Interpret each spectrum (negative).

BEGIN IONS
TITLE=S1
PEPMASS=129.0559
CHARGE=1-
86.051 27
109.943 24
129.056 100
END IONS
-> Ion formula C6H9O3-; adduct and structure open. A better scan would help confirm this. Observed at 67 s. CE 77.

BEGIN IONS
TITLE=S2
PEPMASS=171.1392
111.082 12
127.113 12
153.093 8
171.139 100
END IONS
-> Ion C10H19O2-, likely [M-H]- of C10H20O2; structure open. The spectrum may be mixed. Observed at 67 s. CE 77.
Chance of each structure for C10H20O2 [M-H]-: 2-ethyl-2,5-dimethylhexanoic acid, CCC(C)(CCC(C)C)C(=O)O 0.26; 2-ethyl-4,4-dimethylhexanoic acid, CCC(CC(C)(C)CC)C(=O)O 0.12; 3,5-dimethyloctanoic acid, CCCC(C)CC(C)CC(=O)O (in silico) 0.03; not listed 0.59

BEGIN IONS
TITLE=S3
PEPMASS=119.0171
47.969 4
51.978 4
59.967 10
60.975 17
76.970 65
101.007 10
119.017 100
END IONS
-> Mass differences fit H2O to 101.007, C3H6 to 76.970. Best ion formula, uncertain: C4H7O2S-. Class: Sulfonyls. Observed at 68 s. CE 77.

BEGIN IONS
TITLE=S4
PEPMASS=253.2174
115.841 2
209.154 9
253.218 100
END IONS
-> Ion C16H29O2-, likely [M-H]- of C16H30O2; structure open. A better scan would help confirm this. Observed at 69 s. CE 77.

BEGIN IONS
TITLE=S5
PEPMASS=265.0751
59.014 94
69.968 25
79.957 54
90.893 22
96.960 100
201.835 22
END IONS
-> Best ion formula, uncertain: C10H17O6S-. Observed at 69 s. CE 77.

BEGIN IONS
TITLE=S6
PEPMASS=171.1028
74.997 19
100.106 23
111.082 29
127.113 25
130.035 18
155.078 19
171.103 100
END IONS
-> Mass differences fit CO2 to 127.113, C2H4O2 to 111.082. Ion formula C9H15O3-; adduct and structure open. The spectrum may be mixed. Observed at 69 s. CE 77.

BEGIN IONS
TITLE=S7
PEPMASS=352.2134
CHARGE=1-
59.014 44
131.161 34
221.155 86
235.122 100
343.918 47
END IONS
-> Ion formula C19H30NO5-; adduct and structure open. A better scan would help confirm this. Observed at 69 s. CE 77.
Chance of each structure for C18H29NO3 [M+HCOO]-: Fawcettiine (beta-Lofoline), CC(=O)OC1CC2C(O)C(C)CC34C1CCCN3CCCC24 0.12; not listed 0.88

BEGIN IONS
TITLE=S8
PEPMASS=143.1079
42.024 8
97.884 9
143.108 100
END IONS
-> Ion formula C8H15O2-; adduct and structure open. A better scan would help confirm this. Observed at 69 s. CE 77.

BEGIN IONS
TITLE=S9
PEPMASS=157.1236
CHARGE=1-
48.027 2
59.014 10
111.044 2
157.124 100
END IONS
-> Ion C9H17O2-, likely [M-H]- of C9H18O2; structure open. Observed at 70 s. CE 77.
Chance of each structure for C9H18O2 [M-H]-: Heptyl acetate, CCCCCCCOC(C)=O 0.28; not listed 0.72

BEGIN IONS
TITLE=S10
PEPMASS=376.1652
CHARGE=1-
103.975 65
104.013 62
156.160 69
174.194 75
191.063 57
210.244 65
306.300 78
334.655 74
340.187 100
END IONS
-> Mass differences fit HCl to 340.187. Ion formula C16H27ClN3O5-; adduct and structure open. This ion alone may not settle the call. Some main peaks are unassigned, so the spectrum may be mixed. Observed at 70 s. CE 77.

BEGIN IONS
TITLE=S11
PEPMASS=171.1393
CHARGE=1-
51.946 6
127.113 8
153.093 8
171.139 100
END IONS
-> Ion C10H19O2-, likely [M-H]- of C10H20O2; structure open. Observed at 71 s. CE 77.

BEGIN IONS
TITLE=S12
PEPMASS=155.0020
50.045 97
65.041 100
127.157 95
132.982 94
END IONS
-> Best ion formula, uncertain: C3H7O5S-. A better scan would help confirm this. Observed at 71 s. CE 77.

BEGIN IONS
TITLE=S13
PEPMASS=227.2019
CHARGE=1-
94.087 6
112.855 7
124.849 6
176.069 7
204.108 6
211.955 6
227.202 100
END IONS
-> Best ion formula, uncertain: C14H27O2-. Possibly formed in the source. Observed at 71 s. CE 77.

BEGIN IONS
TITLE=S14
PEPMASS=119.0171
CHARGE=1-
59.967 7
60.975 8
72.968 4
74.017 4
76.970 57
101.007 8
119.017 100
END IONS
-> Mass differences fit H2O to 101.007, C3H6 to 76.970. Best ion formula, uncertain: C4H7O2S-. Class: Sulfonyls. Observed at 72 s. CE 77.

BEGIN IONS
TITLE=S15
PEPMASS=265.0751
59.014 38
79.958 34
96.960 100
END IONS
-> Best ion formula, uncertain: C10H17O6S-. Observed at 72 s. CE 77.

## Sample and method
MS platform: Thermo Orbitrap Exploris 240
Sample: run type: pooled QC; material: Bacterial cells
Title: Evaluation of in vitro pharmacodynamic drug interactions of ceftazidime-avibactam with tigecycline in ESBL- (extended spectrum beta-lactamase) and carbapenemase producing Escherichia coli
